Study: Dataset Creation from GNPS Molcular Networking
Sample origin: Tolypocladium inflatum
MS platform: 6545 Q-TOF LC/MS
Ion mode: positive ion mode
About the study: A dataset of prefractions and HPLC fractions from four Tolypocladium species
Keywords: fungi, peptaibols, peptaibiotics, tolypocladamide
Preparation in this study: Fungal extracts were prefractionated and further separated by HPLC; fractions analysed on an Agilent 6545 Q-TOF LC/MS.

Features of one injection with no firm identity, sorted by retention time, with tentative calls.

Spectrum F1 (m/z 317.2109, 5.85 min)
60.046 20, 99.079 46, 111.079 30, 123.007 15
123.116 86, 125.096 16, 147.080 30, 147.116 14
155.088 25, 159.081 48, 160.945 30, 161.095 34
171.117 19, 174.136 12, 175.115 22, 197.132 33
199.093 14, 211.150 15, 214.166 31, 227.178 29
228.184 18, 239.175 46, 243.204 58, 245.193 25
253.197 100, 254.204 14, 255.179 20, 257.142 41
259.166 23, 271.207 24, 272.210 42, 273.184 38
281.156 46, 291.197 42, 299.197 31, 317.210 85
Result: Best ion formula, uncertain: C20H29O3+.

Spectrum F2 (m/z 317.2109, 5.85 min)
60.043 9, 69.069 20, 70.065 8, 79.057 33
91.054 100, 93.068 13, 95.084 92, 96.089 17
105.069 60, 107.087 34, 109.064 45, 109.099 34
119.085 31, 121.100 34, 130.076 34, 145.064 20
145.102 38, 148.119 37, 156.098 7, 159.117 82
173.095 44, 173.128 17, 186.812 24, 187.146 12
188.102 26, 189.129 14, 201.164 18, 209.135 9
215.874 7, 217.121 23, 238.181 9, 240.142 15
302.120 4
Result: C20H29O3+; most likely C20H28O3 as [M+H]+. No structure assigned.

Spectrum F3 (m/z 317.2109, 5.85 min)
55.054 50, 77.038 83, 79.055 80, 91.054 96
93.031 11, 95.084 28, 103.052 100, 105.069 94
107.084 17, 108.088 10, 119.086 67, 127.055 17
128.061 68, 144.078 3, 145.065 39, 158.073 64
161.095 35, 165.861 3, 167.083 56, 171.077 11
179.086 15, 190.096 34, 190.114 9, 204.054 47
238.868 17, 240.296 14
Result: Best ion formula, uncertain: C20H29O3+.
Peak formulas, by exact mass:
- 55.054 = C4H7+
- 77.038 = C6H5+
- 79.055 = C6H7+
- 91.054 = C7H7+
- 105.069 = C8H9+
- 119.086 = C9H11+
- 128.061 = C10H8+•
- 145.065 = C10H9O+
- 158.073 = C11H10O+•

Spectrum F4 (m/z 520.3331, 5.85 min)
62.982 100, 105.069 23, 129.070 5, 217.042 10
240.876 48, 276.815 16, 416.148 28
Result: Ion formula C22H50NO12+; adduct and structure open. This scan alone may not settle the call. Some main peaks are unassigned, so the spectrum may be mixed.

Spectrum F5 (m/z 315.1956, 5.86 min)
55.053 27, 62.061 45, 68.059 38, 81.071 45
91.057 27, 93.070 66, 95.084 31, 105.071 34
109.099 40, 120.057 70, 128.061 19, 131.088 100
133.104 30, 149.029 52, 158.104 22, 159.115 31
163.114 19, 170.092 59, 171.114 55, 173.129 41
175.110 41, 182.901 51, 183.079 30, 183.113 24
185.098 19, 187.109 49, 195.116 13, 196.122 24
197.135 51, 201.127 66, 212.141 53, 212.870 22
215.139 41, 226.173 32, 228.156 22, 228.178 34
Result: Best ion formula, uncertain: C20H27O3+. Some main peaks are unassigned, so the spectrum may be mixed.

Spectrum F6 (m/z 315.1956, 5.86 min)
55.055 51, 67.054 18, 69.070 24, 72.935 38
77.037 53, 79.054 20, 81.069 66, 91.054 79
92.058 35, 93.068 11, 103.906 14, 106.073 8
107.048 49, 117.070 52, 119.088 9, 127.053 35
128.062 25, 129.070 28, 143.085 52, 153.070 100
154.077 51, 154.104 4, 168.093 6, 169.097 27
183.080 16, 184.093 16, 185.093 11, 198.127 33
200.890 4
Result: C20H27O3+; most likely C20H26O3 as [M+H]+. No structure assigned.
Peak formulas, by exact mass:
- 55.055 = C4H7+
- 67.054 = C5H7+
- 69.070 = C5H9+
- 79.054 = C6H7+
- 81.069 = C6H9+
- 91.054 = C7H7+
- 117.070 = C9H9+
- 128.062 = C10H8+•
- 129.070 = C10H9+
- 153.070 = C12H9+
- 154.077 = C12H10+•
- 183.080 = C13H11O+

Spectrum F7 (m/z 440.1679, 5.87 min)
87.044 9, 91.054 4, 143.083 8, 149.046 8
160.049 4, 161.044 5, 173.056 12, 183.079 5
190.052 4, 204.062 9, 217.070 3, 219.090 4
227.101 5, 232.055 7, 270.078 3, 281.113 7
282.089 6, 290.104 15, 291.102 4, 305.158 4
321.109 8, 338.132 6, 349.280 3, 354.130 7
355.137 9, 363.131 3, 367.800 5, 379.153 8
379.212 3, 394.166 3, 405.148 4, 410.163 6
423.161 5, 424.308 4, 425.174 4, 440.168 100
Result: Best ion formula, uncertain: C20H22N7O5+. This scan alone may not settle the call.
Candidates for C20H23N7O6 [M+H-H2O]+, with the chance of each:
- 5,10-Methylenetetrahydrofolate, Nc1nc2c(c(=O)[nH]1)N1CN(c3ccc(C(=O)NC(CCC(=O)O)C(=O)O)cc3)CC1CN2, p=23%
- none of these, p=77%
Peak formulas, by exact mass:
- 87.044 = C4H7O2+
- 91.054 = C7H7+
- 149.046 = C6H5N4O+
- 160.049 = C6H4N6+•
- 161.044 = C6H9O5+
- 173.056 = C6H9N2O4+
- 183.079 = C11H9N3+•
- 219.090 = C12H13NO3+•
- 227.101 = C8H13N5O3+•
- 281.113 = C13H17N2O5+
- 290.104 = C16H12N5O+
- 321.109 = C16H13N6O2+
- 440.168 = C20H22N7O5+ (precursor)

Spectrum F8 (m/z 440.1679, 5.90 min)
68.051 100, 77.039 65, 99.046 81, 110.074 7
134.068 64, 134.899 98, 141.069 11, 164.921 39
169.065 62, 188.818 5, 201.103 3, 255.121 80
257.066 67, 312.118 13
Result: Best ion formula, uncertain: C20H22N7O5+. This scan alone may not settle the call.
Candidates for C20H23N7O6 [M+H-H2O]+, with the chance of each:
- 5,10-Methylenetetrahydrofolate, Nc1nc2c(c(=O)[nH]1)N1CN(c3ccc(C(=O)NC(CCC(=O)O)C(=O)O)cc3)CC1CN2, p=23%
- none of these, p=77%
Peak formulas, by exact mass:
- 77.039 = C6H5+
- 141.069 = C11H9+
- 169.065 = C12H9O+
- 255.121 = C9H15N6O3+
- 257.066 = C10H7N7O2+•
- 312.118 = C11H16N6O5+•

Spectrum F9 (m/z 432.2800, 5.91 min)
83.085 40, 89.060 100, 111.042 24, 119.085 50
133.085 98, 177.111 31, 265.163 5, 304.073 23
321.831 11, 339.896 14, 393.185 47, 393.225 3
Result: Ion formula C18H42NO10+; adduct and structure open. This scan alone may not settle the call.

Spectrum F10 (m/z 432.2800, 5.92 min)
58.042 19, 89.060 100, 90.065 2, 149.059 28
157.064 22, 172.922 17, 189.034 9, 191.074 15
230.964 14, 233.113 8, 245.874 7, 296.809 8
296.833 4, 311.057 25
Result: [M+NH4]+ of C18H38O10, probably Nonaethylene glycol, OCCOCCOCCOCCOCCOCCOCCOCCOCCO. Likely class: Organooxygen compounds. This scan alone may not settle the call.
Candidates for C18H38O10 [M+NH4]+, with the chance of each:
- Nonaethylene glycol, OCCOCCOCCOCCOCCOCCOCCOCCOCCO, p=80%
- none of these, p=20%
Peak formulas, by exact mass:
- 89.060 = C4H9O2+
- 149.059 = C9H9O2+

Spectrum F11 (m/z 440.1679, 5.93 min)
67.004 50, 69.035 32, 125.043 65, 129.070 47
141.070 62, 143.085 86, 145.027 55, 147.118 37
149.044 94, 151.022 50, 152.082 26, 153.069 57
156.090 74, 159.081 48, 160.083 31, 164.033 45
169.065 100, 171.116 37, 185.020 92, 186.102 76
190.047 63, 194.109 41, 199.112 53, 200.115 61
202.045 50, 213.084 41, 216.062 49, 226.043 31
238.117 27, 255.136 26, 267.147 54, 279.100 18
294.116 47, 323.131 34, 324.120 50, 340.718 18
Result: Best ion formula, uncertain: C20H22N7O5+. This scan alone may not settle the call.
Candidates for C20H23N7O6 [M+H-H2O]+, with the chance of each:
- 5,10-Methylenetetrahydrofolate, Nc1nc2c(c(=O)[nH]1)N1CN(c3ccc(C(=O)NC(CCC(=O)O)C(=O)O)cc3)CC1CN2, p=23%
- none of these, p=77%
Peak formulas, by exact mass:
- 67.004 = H3O4+
- 129.070 = C10H9+
- 141.070 = C11H9+
- 143.085 = C11H11+
- 147.118 = C11H15+
- 149.044 = C5H9O5+
- 152.082 = C7H10N3O+
- 153.069 = C12H9+
- 159.081 = C11H11O+
- 164.033 = C6H4N4O2+•
- 169.065 = C12H9O+
- 185.020 = C6H5N2O5+
- 186.102 = C11H12N3+
- 194.109 = C15H14+•
- 199.112 = C14H15O+
- 200.115 = C7H14N5O2+
- 202.045 = C6H8N3O5+
- 216.062 = C7H10N3O5+
- 238.117 = C9H14N6O2+•
- 255.136 = C13H15N6+
- 279.100 = C16H13N3O2+•
- 324.120 = C15H14N7O2+

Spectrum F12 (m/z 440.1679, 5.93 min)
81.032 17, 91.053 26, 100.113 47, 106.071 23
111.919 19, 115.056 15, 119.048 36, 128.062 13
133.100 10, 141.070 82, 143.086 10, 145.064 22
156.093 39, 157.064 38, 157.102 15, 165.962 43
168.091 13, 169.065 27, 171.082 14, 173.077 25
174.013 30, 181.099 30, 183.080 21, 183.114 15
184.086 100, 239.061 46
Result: Best ion formula, uncertain: C20H22N7O5+. This scan alone may not settle the call.
Candidates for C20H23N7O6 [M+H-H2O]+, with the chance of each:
- 5,10-Methylenetetrahydrofolate, Nc1nc2c(c(=O)[nH]1)N1CN(c3ccc(C(=O)NC(CCC(=O)O)C(=O)O)cc3)CC1CN2, p=23%
- none of these, p=77%
Peak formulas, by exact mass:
- 81.032 = C3H3N3+•
- 91.053 = C7H7+
- 119.048 = C6H5N3+•
- 128.062 = C10H8+•
- 141.070 = C11H9+
- 143.086 = C11H11+
- 145.064 = C10H9O+
- 156.093 = C12H12+•
- 157.064 = C11H9O+
- 169.065 = C12H9O+
- 183.080 = C13H11O+

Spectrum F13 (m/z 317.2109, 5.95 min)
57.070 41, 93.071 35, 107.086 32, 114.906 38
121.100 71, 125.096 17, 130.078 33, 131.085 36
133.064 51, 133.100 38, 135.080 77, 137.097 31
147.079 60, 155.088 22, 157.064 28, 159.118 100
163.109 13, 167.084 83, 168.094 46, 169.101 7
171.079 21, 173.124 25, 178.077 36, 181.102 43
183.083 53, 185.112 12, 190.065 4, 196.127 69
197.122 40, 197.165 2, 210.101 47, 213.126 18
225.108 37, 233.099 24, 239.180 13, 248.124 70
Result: Ion formula C20H29O3+; adduct and structure open. This scan alone may not settle the call. Some main peaks are unassigned, so the spectrum may be mixed.

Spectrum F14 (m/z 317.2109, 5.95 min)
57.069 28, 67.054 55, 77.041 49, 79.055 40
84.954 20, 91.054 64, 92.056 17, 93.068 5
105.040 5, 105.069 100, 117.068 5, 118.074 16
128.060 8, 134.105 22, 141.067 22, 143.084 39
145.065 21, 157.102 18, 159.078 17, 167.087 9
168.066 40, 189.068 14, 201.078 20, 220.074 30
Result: Best ion formula, uncertain: C20H29O3+.

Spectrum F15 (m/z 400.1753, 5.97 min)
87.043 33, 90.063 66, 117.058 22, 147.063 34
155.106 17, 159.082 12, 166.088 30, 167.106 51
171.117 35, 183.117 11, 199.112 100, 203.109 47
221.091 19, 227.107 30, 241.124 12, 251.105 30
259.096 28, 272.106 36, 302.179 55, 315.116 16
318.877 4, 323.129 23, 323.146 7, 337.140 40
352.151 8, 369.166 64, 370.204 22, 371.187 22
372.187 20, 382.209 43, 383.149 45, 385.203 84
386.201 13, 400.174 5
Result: Best ion formula, uncertain: C22H26NO6+. This scan alone may not settle the call.

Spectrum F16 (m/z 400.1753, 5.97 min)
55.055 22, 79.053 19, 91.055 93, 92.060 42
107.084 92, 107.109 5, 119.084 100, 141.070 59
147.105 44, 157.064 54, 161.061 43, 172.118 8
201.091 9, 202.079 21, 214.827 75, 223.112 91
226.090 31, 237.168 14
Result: Best ion formula, uncertain: C22H26NO6+. This scan alone may not settle the call.
